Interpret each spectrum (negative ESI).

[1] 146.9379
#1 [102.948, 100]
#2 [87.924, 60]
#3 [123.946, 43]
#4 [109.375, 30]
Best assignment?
Reads as iron adduct ion (FeC2H3O4-). (p = 0.96). Retention time: 2.0 min. CE 57.

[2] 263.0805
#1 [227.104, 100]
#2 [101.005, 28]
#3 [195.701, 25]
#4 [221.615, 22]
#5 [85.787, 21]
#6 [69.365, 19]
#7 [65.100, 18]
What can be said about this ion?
Composition C10H16ClN2O4-; not identified further. This ion alone may not settle the call. Retention time: 1.9 min. CE 57.

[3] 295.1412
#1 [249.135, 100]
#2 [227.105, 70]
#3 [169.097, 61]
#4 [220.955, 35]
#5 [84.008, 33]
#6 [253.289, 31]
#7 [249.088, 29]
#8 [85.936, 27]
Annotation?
Tentative composition C13H19N4O4-. (p = 0.52). Retention time: 2.0 min. CE 57.
Peak formulas, by exact mass: 249.135 = C12H17N4O2- loss of CH2O2 | 249.088 = C12H13N2O4- loss of CH6N2 | 169.097 = C8H13N2O2- loss of C5H6N2O2 | 84.008 = C3H2NO2-

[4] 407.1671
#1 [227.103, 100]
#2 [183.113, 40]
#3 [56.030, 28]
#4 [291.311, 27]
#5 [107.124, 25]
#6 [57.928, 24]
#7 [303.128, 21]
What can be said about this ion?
Candidate ion formulas, none certain: C14H32O11P- (51% of fragment height); C16H27N2O10- (51% of fragment height). Neutral losses: C6H12O6 to 227.103. Retention time: 1.9 min. CE 57.

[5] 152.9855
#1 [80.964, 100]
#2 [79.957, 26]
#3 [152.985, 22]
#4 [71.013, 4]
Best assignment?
[M-H]- of C3H6O5S; best candidate, uncertain: 3-Sulfopropanoic acid, O=C(O)CCS(=O)(=O)O. Class: Organic sulfonic acids and derivatives. (p = 0.58). Retention time: 1.9 min. CE 57.
Structure candidates for C3H6O5S [M-H]-, most likely first: 0.58 3-Sulfopropanoic acid, O=C(O)CCS(=O)(=O)O | 0.05 3-hydroxy-2-oxopropane-1-sulfonic acid, O=C(CO)CS(=O)(=O)O | 0.37 none of these
Peak formulas, by exact mass: 152.985 = C3H5O5S- (precursor) | 80.964 = HO3S- loss of C3H4O2 | 71.013 = C3H3O2- loss of H2O3S

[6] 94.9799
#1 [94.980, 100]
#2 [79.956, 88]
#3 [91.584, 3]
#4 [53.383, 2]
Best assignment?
[M-H]- of CH4O3S, probably Methanesulfonic acid, CS(=O)(=O)O. This scan alone may not settle the call. (p = 0.76). Retention time: 2.0 min. CE 57.
Structure candidates for CH4O3S [M-H]-, most likely first: 0.76 Methanesulfonic acid, CS(=O)(=O)O | 0.24 none of these

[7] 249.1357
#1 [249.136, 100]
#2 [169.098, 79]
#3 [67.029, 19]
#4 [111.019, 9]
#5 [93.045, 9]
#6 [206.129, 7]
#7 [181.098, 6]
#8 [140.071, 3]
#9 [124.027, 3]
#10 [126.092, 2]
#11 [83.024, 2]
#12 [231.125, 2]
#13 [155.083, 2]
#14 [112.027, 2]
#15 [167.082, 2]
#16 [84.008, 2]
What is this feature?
[M-H]- of C12H18N4O2; a weak lead is Cyclo(histidyl-leucyl), CC(C)CC1NC(=O)C(Cc2cnc[nH]2)NC1=O or something close to it. Class: Carboxylic acids and derivatives. (p = 0.67). Retention time: 2.0 min. CE 57.
Structure candidates for C12H18N4O2 [M-H]-, most likely first: 0.67 Cyclo(histidyl-leucyl), CC(C)CC1NC(=O)C(Cc2cnc[nH]2)NC1=O | 0.33 none of these
Peak formulas, by exact mass: 249.136 = C12H17N4O2- (precursor) | 206.129 = C11H16N3O- loss of HNCO | 181.098 = C9H13N2O2- loss of C3H4N2 | 169.098 = C8H13N2O2- loss of C4H4N2 | 140.071 = C7H10NO2- loss of C5H7N3 | 111.019 = C4H3N2O2- loss of C8H14N2 | 93.045 = C5H5N2- loss of C7H12N2O2 | 67.029 = C3H3N2- loss of C9H14N2O2

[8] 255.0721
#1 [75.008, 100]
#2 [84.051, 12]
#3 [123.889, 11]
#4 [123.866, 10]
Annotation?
Composition C8H15O9-; not identified further. This scan alone may not settle the call. (p = 0.90). Retention time: 2.0 min. CE 57.
Structure candidates, most likely first: 0.29 Gluconic acid, O=C(O)C(O)C(O)C(O)C(O)CO as [M+CH3COO]- | 0.05 2,3,4,5,6,7,8-heptahydroxyoctanoic acid, O=C(O)C(O)C(O)C(O)C(O)C(O)C(O)CO as [M-H]- | 0.66 none of these
Peak formulas, by exact mass: 75.008 = C2H3O3- loss of C6H12O6

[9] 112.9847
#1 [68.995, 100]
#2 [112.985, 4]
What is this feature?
[M-H]- of C2HF3O2, probably Trifluoroacetic acid, O=C(O)C(F)(F)F. Class: Carboxylic acids and derivatives. This scan alone may not settle the call. (p = 0.77). Retention time: 2.0 min. CE 57.
Structure candidates for C2HF3O2 [M-H]-, most likely first: 0.77 Trifluoroacetic acid, O=C(O)C(F)(F)F | 0.23 none of these
Peak formulas, by exact mass: 112.985 = C2F3O2- (precursor) | 68.995 = CF3- loss of CO2

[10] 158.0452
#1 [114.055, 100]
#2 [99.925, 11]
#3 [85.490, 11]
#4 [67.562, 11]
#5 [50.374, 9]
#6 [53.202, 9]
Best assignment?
Likely formula C6H9NO4 ([M-H]-, ion C6H8NO4-). (p = 0.84). Retention time: 2.0 min. CE 57.
Peak formulas, by exact mass: 114.055 = C5H8NO2- loss of CO2

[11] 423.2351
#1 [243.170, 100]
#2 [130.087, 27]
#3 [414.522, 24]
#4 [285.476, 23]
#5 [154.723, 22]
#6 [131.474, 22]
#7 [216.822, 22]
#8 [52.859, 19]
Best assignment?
Tentative composition C18H35N2O9-. This ion alone may not settle the call. Much of the strong signal is not assigned to this ion. Retention time: 2.0 min. CE 57.

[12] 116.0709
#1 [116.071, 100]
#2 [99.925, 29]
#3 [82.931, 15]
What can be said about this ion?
Composition C5H10NO2-; not identified further. This scan alone may not settle the call. Retention time: 2.0 min. CE 57.

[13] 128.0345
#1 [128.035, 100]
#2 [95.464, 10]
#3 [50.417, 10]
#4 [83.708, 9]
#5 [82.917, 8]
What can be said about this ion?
Composition C5H6NO3-; not identified further. This scan alone may not settle the call. Retention time: 2.0 min. CE 57.

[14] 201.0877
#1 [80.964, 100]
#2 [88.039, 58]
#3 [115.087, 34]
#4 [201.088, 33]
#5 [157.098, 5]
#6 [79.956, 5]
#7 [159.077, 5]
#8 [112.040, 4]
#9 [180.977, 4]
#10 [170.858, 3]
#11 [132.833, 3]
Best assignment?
Composition C8H13N2O4-; not identified further. Retention time: 1.9 min. CE 57.

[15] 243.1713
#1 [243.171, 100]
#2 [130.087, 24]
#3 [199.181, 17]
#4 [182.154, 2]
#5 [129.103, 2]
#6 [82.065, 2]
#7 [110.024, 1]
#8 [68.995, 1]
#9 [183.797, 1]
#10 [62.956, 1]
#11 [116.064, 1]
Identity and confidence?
Likely formula C12H24N2O3 ([M-H]-, ion C12H23N2O3-). (p = 0.99). Retention time: 2.0 min. CE 57.
Structure candidates for C12H24N2O3 [M-H]-, most likely first: 0.30 Leucylleucine, CC(C)CC(N)C(=O)NC(CC(C)C)C(=O)O | 0.13 H-Leu-Ile-OH, CCC(C)C(NC(=O)C(N)CC(C)C)C(=O)O | 0.05 H-Ile-Leu-OH, CCC(C)C(N)C(=O)NC(CC(C)C)C(=O)O | 0.04 Isoleucylisoleucine, CCC(C)C(N)C(=O)NC(C(=O)O)C(C)CC | 0.48 none of these
Peak formulas, by exact mass: 243.171 = C12H23N2O3- (precursor) | 199.181 = C11H23N2O- loss of CO2 | 182.154 = C11H20NO- loss of CH3NO2 | 130.087 = C6H12NO2- loss of C6H11NO | 129.103 = C6H13N2O- loss of C6H10O2 | 110.024 = C5H4NO2- loss of C7H19NO | 82.065 = C5H8N- loss of C7H15NO3

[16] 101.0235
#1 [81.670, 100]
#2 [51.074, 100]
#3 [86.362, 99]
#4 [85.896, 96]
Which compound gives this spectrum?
Tentative composition C4H5O3-. This scan alone may not settle the call. Much of the strong signal is not assigned to this ion. Retention time: 2.0 min. CE 57.

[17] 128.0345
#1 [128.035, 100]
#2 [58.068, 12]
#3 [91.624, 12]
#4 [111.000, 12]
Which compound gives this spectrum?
Composition C5H6NO3-; not identified further. This scan alone may not settle the call. Retention time: 1.9 min. CE 57.

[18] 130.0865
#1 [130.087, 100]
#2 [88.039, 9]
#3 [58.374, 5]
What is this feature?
Likely formula C6H13NO2 ([M-H]-, ion C6H12NO2-). Class: Carboxylic acids and derivatives. This scan alone may not settle the call. (p = 0.92). Retention time: 2.0 min. CE 57.
Structure candidates for C6H13NO2 [M-H]-, most likely first: 0.12 2-(propan-2-ylamino)propanoic acid, CC(C)NC(C)C(=O)O | 0.04 2-[methyl(propan-2-yl)amino]acetic acid, CC(C)N(C)CC(=O)O | 0.84 none of these
Peak formulas, by exact mass: 130.087 = C6H12NO2- (precursor) | 88.039 = C3H6NO2- loss of C3H6

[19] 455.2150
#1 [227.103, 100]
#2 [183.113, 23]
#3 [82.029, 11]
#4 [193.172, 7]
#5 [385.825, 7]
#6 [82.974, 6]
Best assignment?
Tentative composition C20H31N4O8-. (p = 0.81). Retention time: 1.9 min. CE 57.
Peak formulas, by exact mass: 227.103 = C10H15N2O4- | 183.113 = C9H15N2O2- | 82.029 = C4H4NO-

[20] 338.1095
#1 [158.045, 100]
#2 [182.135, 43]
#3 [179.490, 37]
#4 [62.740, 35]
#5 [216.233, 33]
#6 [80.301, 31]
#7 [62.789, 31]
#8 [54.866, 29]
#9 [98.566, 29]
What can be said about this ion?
Tentative composition C12H20NO10-. Much of the strong signal is not assigned to this ion. Retention time: 2.0 min. CE 57.

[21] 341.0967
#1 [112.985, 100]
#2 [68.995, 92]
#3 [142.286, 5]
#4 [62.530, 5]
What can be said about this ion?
[M+CF3COO]- of C10H16N2O4; a weak lead is Pyroglutamylvaline, CC(C)C(NC(=O)C1CCC(=O)N1)C(=O)O or something close to it. Class: Carboxylic acids and derivatives. This ion alone may not settle the call. (p = 0.57). Retention time: 1.9 min. CE 57.
Peak formulas, by exact mass: 112.985 = C2F3O2- | 68.995 = CF3-

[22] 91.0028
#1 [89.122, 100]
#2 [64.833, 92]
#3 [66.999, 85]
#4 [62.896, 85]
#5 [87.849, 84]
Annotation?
Reads as inorganic or metal-containing ion. This scan alone may not settle the call. (p = 0.78). Retention time: 2.0 min. CE 57.

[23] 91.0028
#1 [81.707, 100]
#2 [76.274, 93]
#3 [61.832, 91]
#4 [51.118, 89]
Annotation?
Reads as inorganic or metal-containing ion. This scan alone may not settle the call. (p = 0.76). Retention time: 1.9 min. CE 57.

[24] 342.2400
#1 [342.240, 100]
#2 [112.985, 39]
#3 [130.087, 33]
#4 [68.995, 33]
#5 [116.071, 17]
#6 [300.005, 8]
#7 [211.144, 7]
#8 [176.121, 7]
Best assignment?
Likely formula C17H33N3O4 ([M-H]-, ion C17H32N3O4-). Retention time: 2.0 min. CE 57.

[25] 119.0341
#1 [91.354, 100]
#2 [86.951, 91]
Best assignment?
Tentative composition C4H7O4-. This scan alone may not settle the call. Much of the strong signal is not assigned to this ion. Retention time: 2.0 min. CE 57.

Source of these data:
Acquired on: Thermo Q Exactive HF hybrid Orbitrap
Study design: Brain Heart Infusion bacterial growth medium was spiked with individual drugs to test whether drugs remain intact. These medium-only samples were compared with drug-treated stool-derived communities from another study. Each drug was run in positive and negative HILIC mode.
Treatment: Ranitidinehydrochloride
Material: bacterial growth medium
Medium: Brain Heart Infusion
Dose: 20 µM
Run type: medium control
Study: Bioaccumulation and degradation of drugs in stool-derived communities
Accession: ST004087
